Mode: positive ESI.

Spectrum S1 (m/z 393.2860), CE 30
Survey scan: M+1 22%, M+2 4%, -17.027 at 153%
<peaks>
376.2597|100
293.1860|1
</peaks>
Tentative composition C21H37N4O3+. It comes off at 2.5 min.
Peaks:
- 376.2597 C21H34N3O3+ (loss of NH3)
Candidates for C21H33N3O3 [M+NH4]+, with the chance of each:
- 45% CC(C)(C)C(=O)Nc1cc(NC(=O)C(C)(C)C)cc(NC(=O)C(C)(C)C)c1
- 55% none of these

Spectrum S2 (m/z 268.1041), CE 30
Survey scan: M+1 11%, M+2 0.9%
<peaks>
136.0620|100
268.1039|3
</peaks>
Composition C10H14N5O4+; not identified further. A better scan would help confirm this. It comes off at 2.5 min.
Peaks:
- 268.1039 C10H14N5O4+ (precursor)
- 136.0620 C5H6N5+
Candidates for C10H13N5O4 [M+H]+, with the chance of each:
- 10% 2-(hydroxymethyl)-5-(2-imino-1H-purin-9-yl)oxolane-3,4-diol, N=c1nc2c(c[nH]1)ncn2C1OC(CO)C(O)C1O
- 7% Adenosine, Nc1ncnc2c1ncn2C1OC(CO)C(O)C1O
- 6% 2-(6-aminopurin-9-yl)-5-methoxyoxolane-3,4-diol, COC1OC(n2cnc3c(N)ncnc32)C(O)C1O
- 77% none of these

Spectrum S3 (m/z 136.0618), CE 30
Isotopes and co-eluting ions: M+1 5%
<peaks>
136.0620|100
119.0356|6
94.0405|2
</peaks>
Composition C5H6N5+; not identified further. It comes off at 2.5 min.
Peaks:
- 136.0620 C5H6N5+ (precursor)
- 119.0356 C5H3N4+ (loss of NH3)
- 94.0405 C4H4N3+ (loss of CH2N2)

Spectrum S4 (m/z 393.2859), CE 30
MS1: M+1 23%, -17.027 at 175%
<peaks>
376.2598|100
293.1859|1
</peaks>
Tentative composition C21H37N4O3+. It comes off at 2.6 min.
Peaks:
- 376.2598 C21H34N3O3+ (loss of NH3)
Candidates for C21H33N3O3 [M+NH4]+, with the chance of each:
- 45% CC(C)(C)C(=O)Nc1cc(NC(=O)C(C)(C)C)cc(NC(=O)C(C)(C)C)c1
- 55% none of these

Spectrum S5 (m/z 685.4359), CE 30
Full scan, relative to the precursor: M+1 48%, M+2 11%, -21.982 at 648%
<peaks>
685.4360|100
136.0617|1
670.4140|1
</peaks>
Composition C42H63NaO4P+; not identified further. Another ion of the same compound would help confirm this. It comes off at 2.6 min.

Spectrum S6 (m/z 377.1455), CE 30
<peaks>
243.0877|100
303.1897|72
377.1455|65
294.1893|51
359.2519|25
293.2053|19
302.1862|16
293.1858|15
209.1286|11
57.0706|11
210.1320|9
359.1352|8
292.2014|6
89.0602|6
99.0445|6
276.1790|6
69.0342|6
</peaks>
Tentative composition C17H21N4O6+. The call may need more than this one scan. The spectrum may be mixed. It comes off at 2.6 min.

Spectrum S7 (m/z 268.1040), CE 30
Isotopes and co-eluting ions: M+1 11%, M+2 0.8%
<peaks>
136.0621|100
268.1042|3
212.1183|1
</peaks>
Composition C10H14N5O4+; not identified further. A better scan would help confirm this. It comes off at 2.6 min.
Peaks:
- 268.1042 C10H14N5O4+ (precursor)
- 136.0621 C5H6N5+
Candidates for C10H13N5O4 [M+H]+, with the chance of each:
- 10% 2-(hydroxymethyl)-5-(2-imino-1H-purin-9-yl)oxolane-3,4-diol, N=c1nc2c(c[nH]1)ncn2C1OC(CO)C(O)C1O
- 7% Adenosine, Nc1ncnc2c1ncn2C1OC(CO)C(O)C1O
- 6% 2-(6-aminopurin-9-yl)-5-methoxyoxolane-3,4-diol, COC1OC(n2cnc3c(N)ncnc32)C(O)C1O
- 77% none of these

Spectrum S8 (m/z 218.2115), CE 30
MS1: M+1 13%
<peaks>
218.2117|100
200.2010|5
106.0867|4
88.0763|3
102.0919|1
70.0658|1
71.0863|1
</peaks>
Tentatively 2-[2-hydroxyethyl(octyl)amino]ethanol, CCCCCCCCN(CCO)CCO (C12H27NO2, [M+H]+). It comes off at 2.6 min.
Peaks:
- 218.2117 C12H28NO2+ (precursor)
- 200.2010 C12H26NO+ (loss of H2O)
- 106.0867 C4H12NO2+
- 102.0919 C5H12NO+
- 88.0763 C4H10NO+
- 71.0863 C5H11+
- 70.0658 C4H8N+
Candidates, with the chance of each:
- 58% 2-[2-hydroxyethyl(octyl)amino]ethanol, CCCCCCCCN(CCO)CCO as [M+H]+
- 7% Dodecanoic acid, CCCCCCCCCCCC(=O)O as [M+NH4]+
- 35% none of these

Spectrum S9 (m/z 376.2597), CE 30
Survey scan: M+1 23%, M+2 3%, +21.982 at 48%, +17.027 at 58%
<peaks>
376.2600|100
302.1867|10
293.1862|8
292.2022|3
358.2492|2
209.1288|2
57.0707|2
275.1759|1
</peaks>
Likely CC(C)(C)C(=O)Nc1cc(NC(=O)C(C)(C)C)cc(NC(=O)C(C)(C)C)c1 (C21H33N3O3, [M+H]+). It comes off at 2.7 min.
Peaks:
- 376.2600 C21H34N3O3+ (precursor)
- 358.2492 C21H32N3O2+ (loss of H2O)
- 302.1867 C17H24N3O2+ (loss of C4H10O)
- 293.1862 C16H25N2O3+ (loss of C5H9N)
- 292.2022 C16H26N3O2+ (piece *Nc1cc(NC(=O)C(C)(C)C)cc(NC(=O)C(C)(C)C)c1)
- 275.1759 C16H23N2O2+ (piece *c1cc(NC(=O)C(C)(C)C)cc(NC(=O)C(C)(C)C)c1)
- 209.1288 C11H17N2O2+
- 57.0707 C4H9+ (piece *C(C)(C)C)
Candidates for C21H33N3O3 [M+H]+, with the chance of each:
- 76% CC(C)(C)C(=O)Nc1cc(NC(=O)C(C)(C)C)cc(NC(=O)C(C)(C)C)c1
- 24% none of these

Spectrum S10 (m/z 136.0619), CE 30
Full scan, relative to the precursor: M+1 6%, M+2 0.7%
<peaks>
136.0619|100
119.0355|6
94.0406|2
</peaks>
Composition C5H6N5+; not identified further. It comes off at 2.7 min.
Peaks:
- 136.0619 C5H6N5+ (precursor)
- 119.0355 C5H3N4+ (loss of NH3)
- 94.0406 C4H4N3+ (loss of CH2N2)

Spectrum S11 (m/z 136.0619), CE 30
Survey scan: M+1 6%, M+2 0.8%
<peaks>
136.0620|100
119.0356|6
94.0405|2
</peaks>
Composition C5H6N5+; not identified further. It comes off at 2.8 min.
Peaks:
- 136.0620 C5H6N5+ (precursor)
- 119.0356 C5H3N4+ (loss of NH3)
- 94.0405 C4H4N3+ (loss of CH2N2)

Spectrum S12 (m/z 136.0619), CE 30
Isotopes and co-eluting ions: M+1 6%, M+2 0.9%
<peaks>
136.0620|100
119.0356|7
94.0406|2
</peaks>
Composition C5H6N5+; not identified further. It comes off at 2.8 min.
Peaks:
- 136.0620 C5H6N5+ (precursor)
- 119.0356 C5H3N4+ (loss of NH3)
- 94.0406 C4H4N3+ (loss of CH2N2)

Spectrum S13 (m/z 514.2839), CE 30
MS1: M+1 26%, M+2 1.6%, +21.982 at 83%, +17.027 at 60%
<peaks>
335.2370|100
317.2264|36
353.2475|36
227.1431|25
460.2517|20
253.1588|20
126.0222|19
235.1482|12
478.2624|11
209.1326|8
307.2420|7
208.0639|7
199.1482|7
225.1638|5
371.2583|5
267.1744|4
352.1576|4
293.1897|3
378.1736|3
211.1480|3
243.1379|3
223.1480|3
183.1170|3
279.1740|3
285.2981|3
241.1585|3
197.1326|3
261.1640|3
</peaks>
Tentatively 7-oxo-taurodeoxycholate, CC(CCC(=O)NCCS(=O)(=O)O)C1CCC2C3C(=O)CC4CC(O)CCC4(C)C3CC(O)C12C (C26H43NO7S, [M+H]+). It comes off at 2.9 min.
Peaks:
- 478.2624 C26H40NO5S+ (loss of 2 H2O)
- 460.2517 C26H38NO4S+ (loss of 3 H2O)
- 371.2583 C24H35O3+
- 353.2475 C24H33O2+
- 335.2370 C24H31O+
- 317.2264 C24H29+
- 307.2420 C23H31+
- 253.1588 C18H21O+
- 235.1482 C18H19+
- 227.1431 C16H19O+
- 225.1638 C17H21+
- 209.1326 C16H17+
- 208.0639 C7H14NO4S+
- 199.1482 C15H19+
- 126.0222 C2H8NO3S+
Candidates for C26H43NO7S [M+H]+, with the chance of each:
- 53% 7-oxo-taurodeoxycholate, CC(CCC(=O)NCCS(=O)(=O)O)C1CCC2C3C(=O)CC4CC(O)CCC4(C)C3CC(O)C12C
- 47% none of these

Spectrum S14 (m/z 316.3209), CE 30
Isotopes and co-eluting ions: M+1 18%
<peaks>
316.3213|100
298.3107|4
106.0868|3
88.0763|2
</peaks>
Composition C19H42NO2+; not identified further. It comes off at 2.9 min.
Peaks:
- 316.3213 C19H42NO2+ (precursor)
- 298.3107 C19H40NO+ (loss of H2O)
- 106.0868 C4H12NO2+
- 88.0763 C4H10NO+
Candidates, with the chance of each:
- 30% FA 19:0, CCCCCCCCCCCCCCCCCCC(=O)O as [M+NH4]+
- 10% Methyl stearate, CCCCCCCCCCCCCCCCCC(=O)OC as [M+NH4]+
- 8% 2-[2-hydroxyethyl(pentadecyl)amino]ethanol, CCCCCCCCCCCCCCCN(CCO)CCO as [M+H]+
- 52% none of these

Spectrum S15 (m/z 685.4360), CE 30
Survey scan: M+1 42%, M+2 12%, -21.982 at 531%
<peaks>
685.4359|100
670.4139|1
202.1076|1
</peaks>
Likely Tris(2,4-di-tert-butylphenyl)phosphate, CC(C)(C)c1ccc(OP(=O)(Oc2ccc(C(C)(C)C)cc2C(C)(C)C)Oc2ccc(C(C)(C)C)cc2C(C)(C)C)c(C(C)(C)C)c1 (C42H63O4P, [M+Na]+). Likely class: Organic phosphoric acids and derivatives. Another ion of the same compound would help confirm this. It comes off at 3.0 min.
Peaks:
- 685.4359 C42H63NaO4P+ (precursor)
- 670.4139 C41H60NaO4P+•

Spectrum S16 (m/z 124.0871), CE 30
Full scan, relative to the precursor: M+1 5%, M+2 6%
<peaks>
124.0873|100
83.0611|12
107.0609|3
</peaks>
Composition C6H10N3+; not identified further. A better scan would help confirm this. It comes off at 3.1 min.
Peaks:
- 124.0873 C6H10N3+ (precursor)
- 107.0609 C6H7N2+ (loss of NH3)
- 83.0611 C4H7N2+ (loss of C2H3N)

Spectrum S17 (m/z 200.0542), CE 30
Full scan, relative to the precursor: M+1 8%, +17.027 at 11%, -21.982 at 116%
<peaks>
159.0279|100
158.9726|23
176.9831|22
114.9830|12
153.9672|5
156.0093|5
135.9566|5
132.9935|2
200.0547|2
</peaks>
Unknown. It comes off at 3.2 min.

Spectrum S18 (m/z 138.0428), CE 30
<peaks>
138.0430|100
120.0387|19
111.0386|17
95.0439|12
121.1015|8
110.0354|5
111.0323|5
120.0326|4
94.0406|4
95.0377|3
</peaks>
By mass alone: 110.0354 C4H4N3O+, 94.0406 C4H4N3+. The spectrum may be mixed. It comes off at 3.2 min.

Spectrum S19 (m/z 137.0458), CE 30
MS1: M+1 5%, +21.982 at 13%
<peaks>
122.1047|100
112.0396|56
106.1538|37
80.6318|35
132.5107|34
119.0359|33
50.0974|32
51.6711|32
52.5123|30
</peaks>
Composition C5H5N4O+; not identified further. A better scan would help confirm this. Much of the strong signal is not assigned to this ion. It comes off at 3.3 min.

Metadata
Organism or sample type: Mus musculus
Instrument: Thermo Q Exactive HF-X Orbitrap
Genotype: hepatic Pptc7 knockout
Treatment: fasting 18 h
Material: Liver
Extract: acetonitrile/methanol/water 4/4/2
Method: HILIC positive mode
Title: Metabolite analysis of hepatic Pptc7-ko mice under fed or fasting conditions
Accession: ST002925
